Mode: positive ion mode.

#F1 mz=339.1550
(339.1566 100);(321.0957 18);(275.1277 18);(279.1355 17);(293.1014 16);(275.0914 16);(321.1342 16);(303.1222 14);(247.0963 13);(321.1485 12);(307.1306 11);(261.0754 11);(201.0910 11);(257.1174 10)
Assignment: Ion formula probably C16H23N2O6+. The call may need more than this one scan. Eluted at 11.4 min.
Peaks:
  201.0910: C13H13O2+
  247.0963: C14H15O4+ (C2H8N2O2 lost)
  261.0754: C14H13O5+ (C2H10N2O lost)
  275.0914: C15H15O5+ (CH8N2O lost)
  293.1014: C15H17O6+ (CH6N2 lost)
  339.1566: C16H23N2O6+ (precursor)
Ranked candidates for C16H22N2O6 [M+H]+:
  COC(=O)C(N)CCC(=O)NC(Cc1ccc(O)cc1)C(=O)OC (17%)
  none of these (83%)

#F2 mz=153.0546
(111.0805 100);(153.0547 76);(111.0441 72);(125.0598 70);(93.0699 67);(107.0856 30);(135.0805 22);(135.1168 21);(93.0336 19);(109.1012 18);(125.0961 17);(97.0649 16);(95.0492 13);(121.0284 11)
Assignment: Composition C8H9O3+; not identified further. Eluted at 11.4 min.
Peaks:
  93.0336: C6H5O+ (C2H4O2 lost)
  95.0492: C6H7O+ (C2H2O2 lost)
  97.0649: C6H9O+ (C2O2 lost)
  111.0441: C6H7O2+ (C2H2O lost)
  121.0284: C7H5O2+ (CH4O lost)
  125.0598: C7H9O2+ (CO lost)
  153.0547: C8H9O3+ (precursor)

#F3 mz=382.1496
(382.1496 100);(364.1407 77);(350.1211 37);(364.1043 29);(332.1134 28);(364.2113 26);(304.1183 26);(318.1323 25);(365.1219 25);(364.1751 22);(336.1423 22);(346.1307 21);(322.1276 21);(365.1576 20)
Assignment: Composition C18H24NO8+; not identified further. Eluted at 11.5 min.

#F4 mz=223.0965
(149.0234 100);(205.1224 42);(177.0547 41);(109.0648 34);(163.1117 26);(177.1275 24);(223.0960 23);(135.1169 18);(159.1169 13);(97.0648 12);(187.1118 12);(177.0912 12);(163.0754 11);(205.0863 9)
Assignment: [M+H]+ of C12H14O4; a weak lead is Diethyl phthalate, CCOC(=O)c1ccccc1C(=O)OCC or something close to it. Eluted at 11.5 min.
Peaks:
  97.0648: C6H9O+
  109.0648: C7H9O+
  135.1169: C10H15+ (C2O4 lost)
  149.0234: C8H5O3+ (C4H10O lost)
  163.0754: C10H11O2+ (C2H4O2 lost)
  177.0547: C10H9O3+ (C2H6O lost)
  177.0912: C11H13O2+ (CH2O2 lost)
  205.0863: C12H13O3+ (H2O lost)
  223.0960: C12H15O4+ (precursor)
Ranked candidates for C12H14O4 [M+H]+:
  Diethyl phthalate, CCOC(=O)c1ccccc1C(=O)OCC (23%)
  none of these (77%)

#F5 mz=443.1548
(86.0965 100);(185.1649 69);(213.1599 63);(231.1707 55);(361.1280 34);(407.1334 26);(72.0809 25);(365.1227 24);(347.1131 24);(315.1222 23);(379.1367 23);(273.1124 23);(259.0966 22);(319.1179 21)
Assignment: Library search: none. No confident formula. Neutral losses: 2 H2O to 407.1334. By mass alone: 86.0965 C5H12N+, 72.0809 C4H10N+. Eluted at 11.6 min.

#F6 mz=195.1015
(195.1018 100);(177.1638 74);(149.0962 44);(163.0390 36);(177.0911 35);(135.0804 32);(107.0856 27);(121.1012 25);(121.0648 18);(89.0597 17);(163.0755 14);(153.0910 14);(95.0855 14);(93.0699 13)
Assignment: Composition C11H15O3+; not identified further. Eluted at 11.6 min.
Peaks:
  93.0699: C7H9+
  95.0855: C7H11+
  107.0856: C8H11+ (C3H4O3 lost)
  121.0648: C8H9O+ (C3H6O2 lost)
  121.1012: C9H13+ (C2H2O3 lost)
  135.0804: C9H11O+ (C2H4O2 lost)
  149.0962: C10H13O+ (CH2O2 lost)
  153.0910: C9H13O2+ (C2H2O lost)
  163.0755: C10H11O2+ (CH4O lost)
  177.0911: C11H13O2+ (H2O lost)
  195.1018: C11H15O3+ (precursor)

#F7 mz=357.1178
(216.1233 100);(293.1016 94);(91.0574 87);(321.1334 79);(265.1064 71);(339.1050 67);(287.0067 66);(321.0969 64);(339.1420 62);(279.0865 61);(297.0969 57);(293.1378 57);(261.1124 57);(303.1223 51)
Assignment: Likely formula C16H20O9 ([M+H]+, ion C16H21O9+). Eluted at 11.7 min.
Peaks:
  261.1124: C15H17O4+ (CH4O5 lost)
  265.1064: C14H17O5+ (C2H4O4 lost)
  279.0865: C14H15O6+ (C2H6O3 lost)
  293.1016: C15H17O6+ (CH2O2 + H2O lost)
  297.0969: C14H17O7+ (C2H4O2 lost)
  321.0969: C16H17O7+ (2 H2O lost)

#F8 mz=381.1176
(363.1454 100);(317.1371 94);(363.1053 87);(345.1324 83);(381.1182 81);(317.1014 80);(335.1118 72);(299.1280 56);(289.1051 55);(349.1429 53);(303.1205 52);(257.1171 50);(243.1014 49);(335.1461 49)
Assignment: Ion formula probably C18H21O9+. Eluted at 11.8 min.
Peaks:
  243.1014: C15H15O3+
  257.1171: C16H17O3+
  317.1014: C17H17O6+ (CH2O2 + H2O lost)
  335.1118: C17H19O7+ (CH2O2 lost)
  381.1182: C18H21O9+ (precursor)

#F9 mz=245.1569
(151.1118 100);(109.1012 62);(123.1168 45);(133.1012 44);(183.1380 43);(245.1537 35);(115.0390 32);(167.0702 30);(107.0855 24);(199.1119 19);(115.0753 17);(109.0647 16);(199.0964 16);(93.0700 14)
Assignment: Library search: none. Tentative formulas, best first: C13H25O2S+ (62% of fragment height). By mass alone: 123.1168 C9H15+, 115.0753 C6H11O2+, 109.1012 C8H13+. Eluted at 11.9 min.

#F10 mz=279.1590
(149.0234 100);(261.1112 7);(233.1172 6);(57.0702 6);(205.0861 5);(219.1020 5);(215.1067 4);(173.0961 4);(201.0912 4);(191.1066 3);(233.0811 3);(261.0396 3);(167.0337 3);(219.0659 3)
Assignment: [M+H]+ of C16H22O4; probably Dibutyl phthalate, CCCCOC(=O)c1ccccc1C(=O)OCCCC or a near isomer. Class: Benzene and substituted derivatives. Eluted at 11.9 min.
Peaks:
  57.0702: C4H9+
  149.0234: C8H5O3+
  205.0861: C12H13O3+ (C4H10O lost)
  215.1067: C14H15O2+ (C2H8O2 lost)
  219.1020: C13H15O3+ (C3H8O lost)
  233.1172: C14H17O3+ (C2H6O lost)
Ranked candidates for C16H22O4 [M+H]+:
  Dibutyl phthalate, CCCCOC(=O)c1ccccc1C(=O)OCCCC (77%)
  Diisobutyl phthalate, CC(C)COC(=O)c1ccccc1C(=O)OCC(C)C (5%)
  Octyl hydrogen phthalate, CCCCCCCCOC(=O)c1ccccc1C(=O)O (3%)
  MEHP, CCCCC(CC)COC(=O)c1ccccc1C(=O)O (3%)
  none of these (12%)

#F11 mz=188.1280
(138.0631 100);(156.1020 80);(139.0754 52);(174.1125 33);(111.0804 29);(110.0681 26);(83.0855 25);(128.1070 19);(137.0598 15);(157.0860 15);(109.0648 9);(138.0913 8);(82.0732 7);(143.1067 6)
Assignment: Composition C9H18NO3+; not identified further. Eluted at 12.0 min.
Peaks:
  83.0855: C6H11+
  109.0648: C7H9O+ (C2H9NO2 lost)
  111.0804: C7H11O+ (C2H7NO2 lost)
  128.1070: C7H14NO+ (C2H4O2 lost)
  138.0913: C8H12NO+ (CH6O2 lost)
  139.0754: C8H11O2+ (CH7NO lost)
  143.1067: C8H15O2+ (CH3NO lost)
  156.1020: C8H14NO2+ (CH4O lost)
  157.0860: C8H13O3+ (CH5N lost)
  174.1125: C8H16NO3+ (CH2 lost)
Ranked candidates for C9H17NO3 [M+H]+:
  methyl 8-amino-8-oxooctanoate, COC(=O)CCCCCCC(N)=O (15%)
  none of these (85%)

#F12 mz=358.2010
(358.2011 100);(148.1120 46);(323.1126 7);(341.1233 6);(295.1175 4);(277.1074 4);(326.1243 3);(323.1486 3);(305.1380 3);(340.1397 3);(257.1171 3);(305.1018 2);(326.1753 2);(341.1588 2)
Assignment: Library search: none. Tentative formulas, best first: C21H28NO4+ (33% of fragment height). By mass alone: 148.1120 C10H14N+. Eluted at 12.0 min.

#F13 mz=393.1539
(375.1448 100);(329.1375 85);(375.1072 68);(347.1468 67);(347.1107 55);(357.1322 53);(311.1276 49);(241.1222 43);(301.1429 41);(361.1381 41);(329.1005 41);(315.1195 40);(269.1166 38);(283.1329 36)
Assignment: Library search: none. No confident formula. Neutral losses: 2 H2O to 357.1322, CH2O2 + H2O to 329.1375. Eluted at 12.1 min.

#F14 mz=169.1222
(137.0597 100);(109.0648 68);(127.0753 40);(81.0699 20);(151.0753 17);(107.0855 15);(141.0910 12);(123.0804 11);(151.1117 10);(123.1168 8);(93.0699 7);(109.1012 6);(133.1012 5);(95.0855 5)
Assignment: Likely formula C10H16O2 ([M+H]+, ion C10H17O2+). Eluted at 12.1 min.
Peaks:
  81.0699: C6H9+ (C4H8O2 lost)
  93.0699: C7H9+ (C3H8O2 lost)
  95.0855: C7H11+ (C3H6O2 lost)
  107.0855: C8H11+ (C2H6O2 lost)
  109.0648: C7H9O+ (C3H8O lost)
  109.1012: C8H13+ (C2H4O2 lost)
  123.0804: C8H11O+ (C2H6O lost)
  123.1168: C9H15+ (CH2O2 lost)
  127.0753: C7H11O2+ (C3H6 lost)
  133.1012: C10H13+ (2 H2O lost)
  141.0910: C8H13O2+ (C2H4 lost)
  151.1117: C10H15O+ (H2O lost)
Ranked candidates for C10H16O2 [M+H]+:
  diosphenol, CC1=C(O)C(=O)C(C(C)C)CC1 (6%)
  Geranic acid, CC(C)=CCCC(C)=CC(=O)O (5%)
  Massoia lactone, CCCCCC1CC=CC(=O)O1 (4%)
  none of these (85%)

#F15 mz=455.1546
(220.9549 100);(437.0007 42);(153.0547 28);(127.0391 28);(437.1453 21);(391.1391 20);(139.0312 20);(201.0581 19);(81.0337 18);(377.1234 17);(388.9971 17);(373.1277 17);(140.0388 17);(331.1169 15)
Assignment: Ion formula probably C21H27O11+. Another ion of the same compound would help confirm this. Eluted at 12.2 min.
Peaks:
  81.0337: C5H5O+
  127.0391: C6H7O3+
  153.0547: C8H9O3+
  331.1169: C18H19O6+
  373.1277: C20H21O7+ (CH6O4 lost)
  377.1234: C19H21O8+ (C2H6O3 lost)
  391.1391: C20H23O8+ (CH2O2 + H2O lost)
  437.1453: C21H25O10+ (H2O lost)

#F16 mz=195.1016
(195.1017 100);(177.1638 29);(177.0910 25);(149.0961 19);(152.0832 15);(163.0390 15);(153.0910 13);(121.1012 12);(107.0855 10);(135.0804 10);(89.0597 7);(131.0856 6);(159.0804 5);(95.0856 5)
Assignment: Composition C11H15O3+; not identified further. Eluted at 12.3 min.
Peaks:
  95.0856: C7H11+
  107.0855: C8H11+ (C3H4O3 lost)
  121.1012: C9H13+ (C2H2O3 lost)
  131.0856: C10H11+ (CH2O2 + H2O lost)
  135.0804: C9H11O+ (C2H4O2 lost)
  149.0961: C10H13O+ (CH2O2 lost)
  152.0832: C9H12O2+•
  153.0910: C9H13O2+ (C2H2O lost)
  159.0804: C11H11O+ (2 H2O lost)
  177.0910: C11H13O2+ (H2O lost)
  195.1017: C11H15O3+ (precursor)

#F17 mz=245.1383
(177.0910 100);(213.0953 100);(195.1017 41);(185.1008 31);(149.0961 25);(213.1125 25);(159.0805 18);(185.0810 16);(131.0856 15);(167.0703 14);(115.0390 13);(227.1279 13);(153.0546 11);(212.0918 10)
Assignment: Likely formula C12H20O5 ([M+H]+, ion C12H21O5+). Eluted at 12.3 min.
Peaks:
  115.0390: C5H7O3+
  131.0856: C10H11+
  149.0961: C10H13O+ (C2H8O4 lost)
  159.0805: C11H11O+ (CH10O4 lost)
  167.0703: C9H11O3+ (C3H10O2 lost)
  177.0910: C11H13O2+ (CH8O3 lost)
  185.0810: C9H13O4+ (C3H8O lost)
  195.1017: C11H15O3+ (CH6O2 lost)
  213.1125: C11H17O4+ (CH4O lost)
  227.1279: C12H19O4+ (H2O lost)

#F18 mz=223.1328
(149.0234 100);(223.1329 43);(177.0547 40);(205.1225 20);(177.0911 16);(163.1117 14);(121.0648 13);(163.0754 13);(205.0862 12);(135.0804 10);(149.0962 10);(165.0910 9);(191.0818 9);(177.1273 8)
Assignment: Likely formula C13H18O3 ([M+H]+, ion C13H19O3+). Eluted at 12.3 min.

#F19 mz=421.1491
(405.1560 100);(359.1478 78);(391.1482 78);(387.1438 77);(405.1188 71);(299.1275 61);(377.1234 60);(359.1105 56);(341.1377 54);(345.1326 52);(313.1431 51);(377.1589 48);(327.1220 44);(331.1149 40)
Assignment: Ion formula probably C21H25O9+. Eluted at 12.4 min.
Peaks:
  299.1275: C18H19O4+
  313.1431: C19H21O4+
  327.1220: C19H19O5+ (C2H6O4 lost)
  341.1377: C20H21O5+ (CH4O4 lost)
  345.1326: C19H21O6+ (C2H4O3 lost)
  377.1234: C19H21O8+ (C2H4O lost)
  377.1589: C20H25O7+ (CO2 lost)
  405.1188: C20H21O9+ (CH4 lost)

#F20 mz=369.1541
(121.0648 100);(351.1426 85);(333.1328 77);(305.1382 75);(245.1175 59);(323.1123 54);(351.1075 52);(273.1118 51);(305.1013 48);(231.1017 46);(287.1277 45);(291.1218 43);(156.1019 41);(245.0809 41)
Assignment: Likely formula C18H24O8 ([M+H]+, ion C18H25O8+). Eluted at 12.5 min.
Peaks:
  121.0648: C8H9O+
  231.1017: C14H15O3+
  245.1175: C15H17O3+
  273.1118: C16H17O4+ (C2H8O4 lost)
  287.1277: C17H19O4+ (CH6O4 lost)
  305.1013: C16H17O6+ (C2H8O2 lost)
  305.1382: C17H21O5+ (CH2O2 + H2O lost)
  323.1123: C16H19O7+ (C2H6O lost)
  333.1328: C18H21O6+ (2 H2O lost)

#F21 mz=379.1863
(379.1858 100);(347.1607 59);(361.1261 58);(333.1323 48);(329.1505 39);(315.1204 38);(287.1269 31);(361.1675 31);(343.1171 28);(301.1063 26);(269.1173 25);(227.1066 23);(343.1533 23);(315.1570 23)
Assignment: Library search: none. No confident formula. Neutral losses: CH4O to 347.1607. Eluted at 12.6 min.

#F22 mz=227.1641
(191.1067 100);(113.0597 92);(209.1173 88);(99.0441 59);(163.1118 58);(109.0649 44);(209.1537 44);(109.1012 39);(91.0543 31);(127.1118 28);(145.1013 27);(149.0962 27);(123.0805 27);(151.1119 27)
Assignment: Likely formula C13H22O3 ([M+H]+, ion C13H23O3+). Eluted at 12.6 min.
Peaks:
  91.0543: C7H7+
  99.0441: C5H7O2+
  109.0649: C7H9O+
  109.1012: C8H13+
  113.0597: C6H9O2+
  123.0805: C8H11O+
  127.1118: C8H15O+
  145.1013: C11H13+ (C2H10O3 lost)
  149.0962: C10H13O+ (C3H10O2 lost)
  151.1119: C10H15O+ (C3H8O2 lost)
  163.1118: C11H15O+ (C2H8O2 lost)
  209.1537: C13H21O2+ (H2O lost)

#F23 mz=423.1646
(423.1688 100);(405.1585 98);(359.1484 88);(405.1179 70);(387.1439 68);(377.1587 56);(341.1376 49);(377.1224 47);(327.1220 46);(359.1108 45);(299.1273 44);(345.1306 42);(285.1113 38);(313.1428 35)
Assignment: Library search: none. No confident formula. Neutral losses: 2 H2O to 387.1439, CH2O2 to 377.1587, C2H6O to 377.1224, CH2O2 + H2O to 359.1484. Eluted at 12.7 min.

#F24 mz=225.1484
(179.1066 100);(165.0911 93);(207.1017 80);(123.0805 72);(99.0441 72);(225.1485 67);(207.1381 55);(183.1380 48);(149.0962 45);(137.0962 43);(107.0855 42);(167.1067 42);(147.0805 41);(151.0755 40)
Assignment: Likely formula C13H20O3 ([M+H]+, ion C13H21O3+). Eluted at 12.8 min.
Peaks:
  99.0441: C5H7O2+
  107.0855: C8H11+
  123.0805: C8H11O+
  137.0962: C9H13O+ (C4H8O2 lost)
  147.0805: C10H11O+ (C3H10O2 lost)
  149.0962: C10H13O+ (C3H8O2 lost)
  151.0755: C9H11O2+ (C4H10O lost)
  165.0911: C10H13O2+ (C3H8O lost)
  167.1067: C10H15O2+ (C3H6O lost)
  179.1066: C11H15O2+ (C2H6O lost)
  183.1380: C11H19O2+ (C2H2O lost)
  207.1381: C13H19O2+ (H2O lost)
  225.1485: C13H21O3+ (precursor)

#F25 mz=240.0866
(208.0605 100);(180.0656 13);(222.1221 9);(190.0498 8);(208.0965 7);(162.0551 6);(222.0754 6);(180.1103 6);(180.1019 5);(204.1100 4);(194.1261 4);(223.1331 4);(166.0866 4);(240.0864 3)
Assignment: Likely formula C11H13NO5 ([M+H]+, ion C11H14NO5+). Eluted at 12.9 min.
Peaks:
  162.0551: C9H8NO2+ (C2H6O3 lost)
  180.0656: C9H10NO3+ (C2H4O2 lost)
  190.0498: C10H8NO3+ (CH6O2 lost)
  208.0605: C10H10NO4+ (CH4O lost)
  222.0754: C11H12NO4+ (H2O lost)
  240.0864: C11H14NO5+ (precursor)

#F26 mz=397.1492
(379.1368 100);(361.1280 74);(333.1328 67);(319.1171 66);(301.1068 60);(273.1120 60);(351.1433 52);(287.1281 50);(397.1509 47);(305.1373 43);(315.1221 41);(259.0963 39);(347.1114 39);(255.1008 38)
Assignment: Likely formula C19H24O9 ([M+H]+, ion C19H25O9+). Eluted at 13.0 min.
Peaks:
  255.1008: C16H15O3+
  259.0963: C15H15O4+
  273.1120: C16H17O4+
  287.1281: C17H19O4+
  301.1068: C17H17O5+ (C2H8O4 lost)
  315.1221: C18H19O5+ (CH6O4 lost)
  319.1171: C17H19O6+ (C2H6O3 lost)
  333.1328: C18H21O6+ (CH2O2 + H2O lost)
  351.1433: C18H23O7+ (CH2O2 lost)
  361.1280: C19H21O7+ (2 H2O lost)
  397.1509: C19H25O9+ (precursor)

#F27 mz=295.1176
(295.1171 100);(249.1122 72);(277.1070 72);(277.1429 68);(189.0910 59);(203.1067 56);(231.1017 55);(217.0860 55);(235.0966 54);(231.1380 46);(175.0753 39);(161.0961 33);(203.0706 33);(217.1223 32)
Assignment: Likely formula C15H18O6 ([M+H]+, ion C15H19O6+). Eluted at 13.3 min.
Peaks:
  161.0961: C11H13O+
  175.0753: C11H11O2+
  189.0910: C12H13O2+
  203.0706: C12H11O3+ (C3H8O3 lost)
  203.1067: C13H15O2+ (C2H4O4 lost)
  217.0860: C13H13O3+ (C2H6O3 lost)
  217.1223: C14H17O2+ (CH2O4 lost)
  231.1017: C14H15O3+ (CH2O2 + H2O lost)
  235.0966: C13H15O4+ (C2H4O2 lost)
  249.1122: C14H17O4+ (CH2O2 lost)
  277.1070: C15H17O5+ (H2O lost)
  295.1171: C15H19O6+ (precursor)
Ranked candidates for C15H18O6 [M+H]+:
  COC1=C2C3OC(=O)C(C)C3C(O)C(O)C2(C)C=CC1=O (8%)
  Merrilactone A, CC12OC3C4(C)C(=O)OCC4(C)C4(CC1O)OC(=O)CC324 (5%)
  none of these (87%)

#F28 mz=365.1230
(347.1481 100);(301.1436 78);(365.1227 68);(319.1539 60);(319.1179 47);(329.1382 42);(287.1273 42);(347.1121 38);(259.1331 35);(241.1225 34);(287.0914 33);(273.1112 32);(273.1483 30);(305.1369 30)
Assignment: Ion formula probably C18H21O8+. Eluted at 13.3 min.
Peaks:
  241.1225: C16H17O2+
  259.1331: C16H19O3+
  287.0914: C16H15O5+ (C2H6O3 lost)
  287.1273: C17H19O4+ (CH2O4 lost)
  319.1179: C17H19O6+ (CH2O2 lost)
  347.1121: C18H19O7+ (H2O lost)
  365.1227: C18H21O8+ (precursor)

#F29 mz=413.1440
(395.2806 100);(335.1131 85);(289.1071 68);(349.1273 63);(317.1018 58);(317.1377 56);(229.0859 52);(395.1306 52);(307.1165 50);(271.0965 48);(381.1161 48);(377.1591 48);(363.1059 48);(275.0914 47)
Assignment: Likely formula C19H24O10 ([M+H]+, ion C19H25O10+). Eluted at 13.4 min.
Peaks:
  229.0859: C14H13O3+
  271.0965: C16H15O4+
  275.0914: C15H15O5+
  289.1071: C16H17O5+
  317.1018: C17H17O6+ (C2H8O4 lost)
  317.1377: C18H21O5+ (CH4O5 lost)
  335.1131: C17H19O7+ (C2H6O3 lost)

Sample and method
Listed for the study as a whole: Synechococcus, environmental samples
Instrument: Q Exactive HF
Preparation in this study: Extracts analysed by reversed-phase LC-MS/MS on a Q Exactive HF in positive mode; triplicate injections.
Method: positive mode LC-MS/MS, Q Exactive HF
Dataset: DOM Interlab-LCMS 2021 - Lab24
